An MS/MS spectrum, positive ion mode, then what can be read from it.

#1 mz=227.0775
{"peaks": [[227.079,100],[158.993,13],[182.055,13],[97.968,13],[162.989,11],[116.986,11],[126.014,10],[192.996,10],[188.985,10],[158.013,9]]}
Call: The ion is C11H12N2NaO2+. This ion alone may not settle the call. Observed at 130 s.

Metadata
Organism or sample type: Mus musculus
Instrument: maXis
Dataset: CalTech murine model autism study
Tags: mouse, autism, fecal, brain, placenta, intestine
